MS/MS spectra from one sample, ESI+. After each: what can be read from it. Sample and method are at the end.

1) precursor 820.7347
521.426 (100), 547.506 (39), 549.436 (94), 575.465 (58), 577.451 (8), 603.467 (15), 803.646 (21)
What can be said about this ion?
Ion formula probably C51H98NO6+. Some main peaks are unassigned, so the spectrum may be mixed. Elutes at 26.9 min.

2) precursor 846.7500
547.481 (69), 575.486 (100, C36H65NO4+•), 603.495 (5, C38H67O5+), 829.674 (22)
Annotation?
Ion formula C53H100NO6+; adduct and structure open. Likely class: Glycerolipids. This scan alone may not settle the call. Elutes at 26.9 min.

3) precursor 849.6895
547.444 (10, C36H60NaO2+), 567.427 (23), 569.418 (100), 570.375 (5), 571.432 (29), 573.435 (5), 593.432 (20), 595.438 (43), 597.533 (5), 599.558 (6, C37H75O5+), 621.448 (68, C38H62NaO5+), 623.478 (6)
Annotation?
Ion formula probably C53H94NaO6+. Elutes at 26.6 min.

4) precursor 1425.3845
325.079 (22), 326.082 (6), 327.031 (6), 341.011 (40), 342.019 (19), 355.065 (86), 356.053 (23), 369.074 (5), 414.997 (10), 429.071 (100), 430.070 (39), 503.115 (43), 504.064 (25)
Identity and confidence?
Reads as siloxane background ion. This scan alone may not settle the call. Elutes at 26.5 min.

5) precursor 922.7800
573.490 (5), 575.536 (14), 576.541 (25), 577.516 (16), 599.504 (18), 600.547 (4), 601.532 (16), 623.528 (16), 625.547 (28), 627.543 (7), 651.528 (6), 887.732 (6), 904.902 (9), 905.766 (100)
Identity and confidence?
Ion formula C59H104NO6+; adduct and structure open. Elutes at 26.8 min.

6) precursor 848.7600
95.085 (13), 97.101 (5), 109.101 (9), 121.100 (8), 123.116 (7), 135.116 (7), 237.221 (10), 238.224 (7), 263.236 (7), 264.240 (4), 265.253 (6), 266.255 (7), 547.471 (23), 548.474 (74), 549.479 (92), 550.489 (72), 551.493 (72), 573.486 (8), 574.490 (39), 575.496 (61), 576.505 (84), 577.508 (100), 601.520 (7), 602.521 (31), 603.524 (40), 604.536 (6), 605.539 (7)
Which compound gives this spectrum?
Ion formula probably C53H100NO6+. What was isolated is the M+2 isotope of that ion. Elutes at 27.0 min.

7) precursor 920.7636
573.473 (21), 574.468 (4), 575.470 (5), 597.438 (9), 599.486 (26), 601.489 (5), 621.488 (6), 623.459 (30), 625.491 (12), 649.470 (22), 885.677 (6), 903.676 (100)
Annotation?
Ion formula probably C59H102NO6+. Some main peaks are unassigned, so the spectrum may be mixed. Elutes at 26.4 min.

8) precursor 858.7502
559.478 (15), 561.484 (67, C36H65O4+), 563.509 (9), 573.476 (22, C36H63NO4+•), 575.515 (4), 587.483 (25), 599.503 (45, C39H67O4+), 601.514 (9, C39H69O4+), 823.726 (10), 841.704 (100)
What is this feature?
Ion formula C54H100NO6+; adduct and structure open. Likely class: Glycerolipids. Elutes at 26.8 min.

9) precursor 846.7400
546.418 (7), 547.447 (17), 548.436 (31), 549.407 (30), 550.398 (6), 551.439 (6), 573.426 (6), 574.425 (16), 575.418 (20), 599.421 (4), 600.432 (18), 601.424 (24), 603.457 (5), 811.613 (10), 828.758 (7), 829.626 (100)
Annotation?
Ion formula probably C53H98NO6+. What was isolated is the M+2 isotope of that ion. Elutes at 26.5 min.

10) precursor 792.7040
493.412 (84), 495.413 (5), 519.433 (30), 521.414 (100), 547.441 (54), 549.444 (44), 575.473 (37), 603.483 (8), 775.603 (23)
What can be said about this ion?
Ion formula probably C49H94NO6+. Some main peaks are unassigned, so the spectrum may be mixed. Elutes at 26.4 min.

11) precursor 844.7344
545.464 (20), 547.476 (41), 549.475 (35, C34H63NO4+•), 571.470 (20, C37H63O4+), 573.466 (32), 575.495 (7), 599.492 (37, C38H65NO4+•), 601.521 (7), 809.691 (14), 827.711 (100, C53H95O6+ (loss of NH3))
What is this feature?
Ion formula C53H98NO6+; adduct and structure open. This scan alone may not settle the call. Elutes at 26.6 min.

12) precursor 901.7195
95.085 (2, C7H11+), 109.101 (1, C8H13+), 121.101 (1, C9H13+), 135.117 (1, C10H15+), 263.236 (2, C18H31O+), 303.229 (1, C18H32NaO2+), 597.487 (5, C39H65O4+), 598.490 (2), 599.503 (16, C39H67O4+), 600.506 (5), 601.518 (6, C39H69O4+), 602.521 (2), 619.469 (7), 620.472 (2), 621.484 (23), 622.488 (7), 623.500 (7), 624.504 (2), 901.724 (100, precursor)
Best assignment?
Ion formula probably C57H98NaO6+. Elutes at 26.6 min.

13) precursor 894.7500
311.245 (7), 547.480 (6), 549.485 (100, C35H65O4+), 573.492 (13), 575.489 (27, C36H65NO4+•), 595.459 (5), 597.526 (5), 599.477 (5), 621.477 (15, C40H63NO4+•), 623.519 (8, C38H71O6+), 649.501 (6), 877.690 (43)
Identity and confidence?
Ion formula C57H100NO6+; adduct and structure open. Likely class: Glycerolipids. This scan alone may not settle the call. Elutes at 26.6 min.

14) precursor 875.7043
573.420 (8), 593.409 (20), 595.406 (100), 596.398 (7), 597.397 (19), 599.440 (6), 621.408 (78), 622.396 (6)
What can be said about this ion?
Ion formula C55H96NaO6+; adduct and structure open. This scan alone may not settle the call. Elutes at 26.6 min.

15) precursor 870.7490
571.484 (7), 573.494 (68), 575.483 (7), 599.500 (52, C39H67O4+), 835.710 (7), 853.714 (100)
What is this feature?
Ion formula C55H100NO6+; adduct and structure open. Likely class: Glycerolipids. Elutes at 26.5 min.

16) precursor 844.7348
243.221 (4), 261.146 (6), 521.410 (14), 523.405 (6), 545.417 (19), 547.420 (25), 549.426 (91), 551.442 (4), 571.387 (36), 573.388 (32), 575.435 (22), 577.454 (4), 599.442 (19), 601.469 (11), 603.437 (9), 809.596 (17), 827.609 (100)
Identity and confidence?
Ion formula probably C53H98NO6+. Some main peaks are unassigned, so the spectrum may be mixed. Elutes at 26.8 min.

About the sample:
Organism: Homo sapiens
Mass spectrometer: LTQ Velos ETD
Method: LC-MS/MS lipidomics, positive mode
Material: blood plasma
Clinical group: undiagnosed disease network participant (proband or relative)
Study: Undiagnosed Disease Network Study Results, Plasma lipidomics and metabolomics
